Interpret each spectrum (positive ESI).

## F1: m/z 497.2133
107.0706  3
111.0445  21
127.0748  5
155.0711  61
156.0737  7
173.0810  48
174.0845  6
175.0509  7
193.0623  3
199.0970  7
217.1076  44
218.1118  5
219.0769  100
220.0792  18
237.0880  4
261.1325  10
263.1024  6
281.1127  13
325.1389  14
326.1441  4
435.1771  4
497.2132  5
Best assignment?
Likely magnesium adduct ion: MgC17H37N4O9S+. Eluted at 277 s.

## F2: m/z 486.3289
85.0655  7 <C5H9O+>
87.0441  23 <C4H7O2+>
89.0602  16 <C4H9O2+>
103.0757  100 <C5H11O2+>
104.0784  8
113.0603  2
117.0904  7 <C6H13O2+>
129.0912  23 <C7H13O2+>
130.0925  2
131.0715  4
133.0868  20 <C6H13O3+>
134.0904  4
147.1015  22 <C7H15O3+>
148.1070  4
155.0713  2
172.0950  2
173.1170  6 <C9H17O3+>
177.1128  8 <C8H17O4+>
191.1281  2
217.1428  3
469.2993  6 <C22H45O10+>
486.3253  19 <C22H48NO10+ precursor>
Annotation?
Tentatively C=CCOCCOCCOCCOCCOCCOCCOCCOCCOCCOC (C22H44O10, [M+NH4]+). Class: Organooxygen compounds. Eluted at 245 s.
Possible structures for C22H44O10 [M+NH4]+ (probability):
  C=CCOCCOCCOCCOCCOCCOCCOCCOCCOCCOC 61%
  other 39%

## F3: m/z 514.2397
107.0703  8 <C4H11O3+>
111.0445  12 <C6H7O2+>
155.0713  51 <C8H11O3+>
156.0743  5
173.0816  52 <C8H13O4+>
174.0842  4
175.0512  3
199.0961  7 <C10H15O4+>
217.1077  63 <C10H17O5+>
218.1117  7
219.0773  100 <C11H11N2O3+>
220.0801  11
237.0862  4 <C11H13N2O4+>
261.1334  19 <C12H21O6+>
263.1024  5 <C13H15N2O4+>
268.0837  12 <C12H14NO6+>
281.1136  21 <C13H17N2O5+>
325.1393  14 <C15H21N2O6+>
391.1475  5
435.1754  6 <C21H27N2O8+>
497.2128  18 <C23H33N2O10+>
498.2167  5
Which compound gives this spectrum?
Tentative composition C23H36N3O10+. Eluted at 276 s.

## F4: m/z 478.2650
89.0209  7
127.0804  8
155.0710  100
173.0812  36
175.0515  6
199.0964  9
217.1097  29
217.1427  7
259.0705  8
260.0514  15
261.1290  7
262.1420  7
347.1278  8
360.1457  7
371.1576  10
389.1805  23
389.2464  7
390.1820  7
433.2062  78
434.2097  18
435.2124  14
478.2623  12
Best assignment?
Losses from the precursor: C2H7N to 433.2062. Eluted at 281 s.

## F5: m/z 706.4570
85.0624  6
87.0443  20 <C4H7O2+>
89.0603  6 <C4H9O2+>
103.0754  73 <C5H11O2+>
104.0775  6
117.0920  19 <C6H13O2+>
129.0913  37 <C7H13O2+>
130.0947  5
133.0864  17 <C6H13O3+>
147.1021  38 <C7H15O3+>
159.1004  8 <C8H15O3+>
173.1170  21 <C9H17O3+>
175.0959  7 <C8H15O4+>
177.1130  14 <C8H17O4+>
217.1430  7 <C11H21O4+>
235.1514  5
279.1772  5 <C20H23O+>
517.3200  5 <C23H49O12+>
689.4308  8 <C32H65O15+>
690.4310  6 <C31H64NO15+>
703.4165  5
706.4548  100 <C32H68NO15+ precursor>
Which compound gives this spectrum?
Tentative composition C32H68NO15+. Eluted at 261 s.
Possible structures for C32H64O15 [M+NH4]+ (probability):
  C=CCOCCOCCOCCOCCOCCOCCOCCOCCOCCOCCOCCOCCOCCOCCOC 30%
  COCCOCCOCCOCCOCCOCCOCCOCCOCCOCCOCCOCCOCCOC1CCCCO1 (in silico) 3%
  C=C(C)OCCOCCOCCOCCOCCOCCOCCOCCOCCOCCOCCOCCOCCOCCOC (in silico) 3%
  other 64%

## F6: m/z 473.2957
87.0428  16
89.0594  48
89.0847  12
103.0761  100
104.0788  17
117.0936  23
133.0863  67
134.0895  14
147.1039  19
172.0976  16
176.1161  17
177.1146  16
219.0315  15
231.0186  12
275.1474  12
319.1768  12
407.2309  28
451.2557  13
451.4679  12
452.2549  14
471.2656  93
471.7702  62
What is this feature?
Tentatively COCCOCCOCCOCCOCCOCCOCCOCCOCCOCCO (C21H44O11, [M+H]+). Much of the strong signal is not assigned to this ion. Eluted at 270 s.

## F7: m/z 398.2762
85.0649  6 <C5H9O+>
87.0443  23 <C4H7O2+>
88.0487  2
89.0598  10 <C4H9O2+>
101.0628  2
103.0759  100 <C5H11O2+>
104.0788  5
105.0806  2
115.9600  2
117.0909  3
129.0904  15 <C7H13O2+>
131.0710  3
133.0867  11 <C6H13O3+>
133.9685  3
147.1022  13 <C7H15O3+>
172.0945  2
173.1180  4
175.0947  2
177.1114  4 <C8H17O4+>
191.1300  2
381.2504  3
398.2719  7 <C18H40NO8+ precursor>
Which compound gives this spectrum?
Tentatively C=CCOCCOCCOCCOCCOCCOCCOCCOC (C18H36O8, [M+NH4]+). Class: Organooxygen compounds. Eluted at 236 s.
Possible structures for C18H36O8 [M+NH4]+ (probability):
  C=CCOCCOCCOCCOCCOCCOCCOCCOC 68%
  other 32%

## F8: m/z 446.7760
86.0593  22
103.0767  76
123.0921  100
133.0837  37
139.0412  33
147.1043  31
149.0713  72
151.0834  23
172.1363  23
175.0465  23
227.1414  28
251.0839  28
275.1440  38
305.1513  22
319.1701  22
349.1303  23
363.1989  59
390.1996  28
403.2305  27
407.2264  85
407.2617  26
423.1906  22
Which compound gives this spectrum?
By mass alone: 86.0593 C4H8NO+. Eluted at 269 s.

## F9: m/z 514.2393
101.0593  6 <C5H9O2+>
107.0702  13 <C4H11O3+>
111.0435  11 <C6H7O2+>
127.0756  12 <C7H11O2+>
155.0704  53 <C8H11O3+>
156.0755  13
173.0814  74 <C8H13O4+>
199.0978  11 <C10H15O4+>
217.1072  66 <C10H17O5+>
218.1104  10
219.0772  100 <C11H11N2O3+>
219.1121  5
220.0796  21
261.1340  24 <C12H21O6+>
263.1020  11 <C13H15N2O4+>
281.1123  28 <C13H17N2O5+>
285.0870  6
325.1379  14 <C15H21N2O6+>
391.1530  5
435.1760  9 <C21H27N2O8+>
497.2127  19 <C23H33N2O10+>
498.2138  4
Annotation?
Tentative composition C23H36N3O10+. Eluted at 263 s.

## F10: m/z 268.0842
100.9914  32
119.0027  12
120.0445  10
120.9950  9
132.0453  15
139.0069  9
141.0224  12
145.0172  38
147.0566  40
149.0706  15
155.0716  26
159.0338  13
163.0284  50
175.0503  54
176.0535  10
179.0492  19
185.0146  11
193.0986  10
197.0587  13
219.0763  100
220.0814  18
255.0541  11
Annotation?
Likely calcium adduct ion: CaC11H18NO4+. Eluted at 276 s.

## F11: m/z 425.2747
85.0676  17
87.0445  53 <C4H7O2+>
89.0595  26 <C4H9O2+>
103.0752  100 <C5H11O2+>
104.0800  11
105.0795  6
107.9667  6
113.0666  7
129.0910  10 <C7H13O2+>
133.0858  16 <C6H13O3+>
143.0956  6
147.1019  23 <C7H15O3+>
159.0950  6
173.1151  10
180.0800  7
190.0458  6
224.0699  6
253.0067  7
315.2215  5
319.9764  7
345.1189  6
361.0514  6
Identity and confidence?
C20H41O9+; most likely C20H40O9 as [M+H]+. No structure assigned. Class: Organooxygen compounds. Eluted at 241 s.
Possible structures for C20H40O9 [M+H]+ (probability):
  C=CCOCCOCCOCCOCCOCCOCCOCCOCCOC 47%
  C=C(C)OCCOCCOCCOCCOCCOCCOCCOCCOC (in silico) 3%
  other 50%

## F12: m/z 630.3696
89.0599  13 <C4H9O2+>
111.0444  17 <C6H7O2+>
133.0865  20 <C6H13O3+>
137.0607  13 <C8H9O2+>
155.0714  100 <C8H11O3+>
156.0750  9
173.0813  88 <C8H13O4+>
174.0847  13
181.0856  14 <C10H13O3+>
199.0959  17 <C10H15O4+>
217.1066  57 <C10H17O5+>
261.1331  68 <C12H21O6+>
262.1371  16
287.1479  8 <C14H23O6+>
305.1601  24 <C14H25O7+>
306.1612  6
349.1879  12 <C16H29O8+>
393.2101  7 <C18H33O9+>
437.2379  6 <C20H37O10+>
481.2628  8 <C22H41O11+>
613.3430  19 <C28H53O14+>
630.3663  20 <C28H56NO14+ precursor>
Best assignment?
C28H56NO14+; most likely C28H52O14 as [M+NH4]+. No structure assigned. Eluted at 258 s.

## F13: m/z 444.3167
87.0815  6 <C5H11O+>
89.0597  30 <C4H9O2+>
103.0756  100 <C5H11O2+>
107.0703  8 <C4H11O3+>
117.0933  11
131.1056  24 <C7H15O2+>
133.0870  9 <C6H13O3+>
147.1015  19 <C7H15O3+>
149.0725  7
172.0955  7 <C8H14NO3+>
175.1343  8 <C9H19O3+>
191.1272  8 <C9H19O4+>
211.1579  6
219.0778  11
323.1085  9
341.1662  7
349.1640  7
427.2860  11 <C20H43O9+>
441.1736  29
442.1762  62
442.2415  5
444.3167  11 <C20H46NO9+ precursor>
Best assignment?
C20H46NO9+; most likely C20H42O9 as [M+NH4]+. No structure assigned. Class: Organooxygen compounds. This scan alone may not settle the call. Eluted at 251 s.
Possible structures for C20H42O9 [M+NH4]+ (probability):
  CCCOCCOCCOCCOCCOCCOCCOCCOCCOC 31%
  COCCOCCOCCOCCOCCOCCOCCOCCOC(C)C 7%
  other 62%

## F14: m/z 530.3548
85.0656  5 <C5H9O+>
87.0446  33 <C4H7O2+>
89.0609  15 <C4H9O2+>
103.0756  100 <C5H11O2+>
104.0798  4
117.0914  9 <C6H13O2+>
118.0949  2
129.0908  40 <C7H13O2+>
130.0966  4
131.0692  4 <C6H11O3+>
133.0857  22 <C6H13O3+>
134.0879  3
147.1020  33 <C7H15O3+>
148.1060  3
173.1180  12 <C9H17O3+>
175.0953  2
177.1118  6 <C8H17O4+>
191.1279  3
221.1384  4 <C10H21O5+>
323.2050  2
513.3269  6 <C24H49O11+>
530.3528  34 <C24H52NO11+ precursor>
Best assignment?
Tentatively C=CCOCCOCCOCCOCCOCCOCCOCCOCCOCCOCCOC (C24H48O11, [M+NH4]+). Eluted at 250 s.
Possible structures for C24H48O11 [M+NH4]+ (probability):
  C=CCOCCOCCOCCOCCOCCOCCOCCOCCOCCOCCOC 52%
  C=COCCCOCCOCCOCCOCCOCCOCCOCCOCCOCCOC 3%
  other 45%

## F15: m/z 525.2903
99.0444  4
101.0580  6 <C5H9O2+>
111.0447  26 <C6H7O2+>
113.0587  6 <C6H9O2+>
127.0760  9 <C7H11O2+>
129.0625  5
137.0601  17 <C8H9O2+>
155.0712  100 <C8H11O3+>
156.0736  9
173.0810  78 <C8H13O4+>
174.0856  7
181.0842  4
199.0961  6 <C10H15O4+>
217.1075  22 <C10H17O5+>
218.1094  4
261.1314  27 <C12H21O6+>
262.1292  4
287.1496  8 <C14H23O6+>
305.1598  9 <C14H25O7+>
349.1919  4
523.2261  18
523.3051  14
Identity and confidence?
C24H45O12+; most likely C24H44O12 as [M+H]+. No structure assigned. Eluted at 251 s.

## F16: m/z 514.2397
107.0704  5 <C4H11O3+>
111.0439  17 <C6H7O2+>
129.0560  5 <C6H9O3+>
155.0709  54 <C8H11O3+>
173.0811  61 <C8H13O4+>
174.0842  6
175.0506  5 <C9H7N2O2+>
193.0609  5 <C9H9N2O3+>
199.0964  6 <C10H15O4+>
217.1080  78 <C10H17O5+>
218.1102  7
219.0768  100 <C11H11N2O3+>
220.0795  11
237.0883  8 <C11H13N2O4+>
261.1342  15 <C12H21O6+>
263.1026  6 <C13H15N2O4+>
268.0842  5
281.1139  21 <C13H17N2O5+>
325.1394  13 <C15H21N2O6+>
391.1518  6
435.1746  6 <C21H27N2O8+>
497.2112  13 <C23H33N2O10+>
What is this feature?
Tentative composition C23H36N3O10+. Eluted at 277 s.

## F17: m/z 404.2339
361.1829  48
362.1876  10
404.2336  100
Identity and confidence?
C25H30N3O2+; most likely C25H29N3O2 as [M+H]+. No structure assigned. Eluted at 237 s.

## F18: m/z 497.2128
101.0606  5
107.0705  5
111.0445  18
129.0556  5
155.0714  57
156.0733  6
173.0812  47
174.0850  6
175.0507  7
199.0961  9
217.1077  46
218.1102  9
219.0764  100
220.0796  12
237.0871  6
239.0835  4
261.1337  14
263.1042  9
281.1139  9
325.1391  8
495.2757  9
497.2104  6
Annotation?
Likely magnesium adduct ion: MgC17H37N4O9S+. Eluted at 263 s.

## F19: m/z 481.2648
83.0505  6 <C5H7O+>
89.0263  3
89.0591  4
101.0589  3
109.0655  3
111.0445  13 <C6H7O2+>
113.0609  4 <C6H9O2+>
127.0749  7 <C7H11O2+>
137.0590  6 <C8H9O2+>
155.0709  100 <C8H11O3+>
156.0737  18
173.0819  49 <C8H13O4+>
174.0854  5
199.0983  5 <C10H15O4+>
217.1068  25 <C10H17O5+>
231.1191  4
261.1342  23 <C12H21O6+>
275.1471  4
305.1588  5 <C14H25O7+>
479.1968  10
479.2812  16
481.2636  4 <C22H41O11+ precursor>
Identity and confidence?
C22H41O11+; most likely C22H40O11 as [M+H]+. No structure assigned. Eluted at 244 s.
Possible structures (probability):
  O=C1CCCCC(=O)OCCOCCOCCOCCOCCOCCOCCOCCO1 as [M+H]+ (in silico) 9%
  O=C(CCCCC(=O)OCCOCCOCCOCCO)OCCOCCOCCOCCO as [M+H-H2O]+ 4%
  other 87%

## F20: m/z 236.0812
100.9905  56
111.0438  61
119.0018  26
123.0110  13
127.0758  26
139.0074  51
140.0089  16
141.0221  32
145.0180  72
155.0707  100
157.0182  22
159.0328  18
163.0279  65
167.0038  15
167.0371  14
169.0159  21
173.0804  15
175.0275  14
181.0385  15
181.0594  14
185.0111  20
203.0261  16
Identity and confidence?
Losses from the precursor: C3H9NO2 to 145.0180. Eluted at 281 s.

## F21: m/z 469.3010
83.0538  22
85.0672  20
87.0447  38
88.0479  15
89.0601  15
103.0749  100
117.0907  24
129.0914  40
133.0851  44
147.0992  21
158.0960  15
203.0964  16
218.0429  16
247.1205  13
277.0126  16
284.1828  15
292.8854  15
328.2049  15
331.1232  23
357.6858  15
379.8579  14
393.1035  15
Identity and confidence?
Tentative composition C22H45O10+. Much of the strong signal is not assigned to this ion. Eluted at 247 s.

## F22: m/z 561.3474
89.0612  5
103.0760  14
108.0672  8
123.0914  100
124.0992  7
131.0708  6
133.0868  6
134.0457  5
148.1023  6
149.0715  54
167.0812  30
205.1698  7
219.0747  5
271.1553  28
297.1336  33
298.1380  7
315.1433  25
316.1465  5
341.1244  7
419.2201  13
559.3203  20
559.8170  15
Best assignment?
Tentative composition C25H53O13+. This scan alone may not settle the call. Much of the strong signal is not assigned to this ion. Eluted at 276 s.

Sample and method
MS platform: maXis
Study design: Background analysis of catchall buccal swabs, run without human sample material, to characterise chemical background from the swab itself. Swab extracts and zero-volume injections were analysed by positive-mode LC-MS/MS.
Run type: blank
Method: C18 reversed phase, positive mode, LC-MS/MS, maXis Impact
Title: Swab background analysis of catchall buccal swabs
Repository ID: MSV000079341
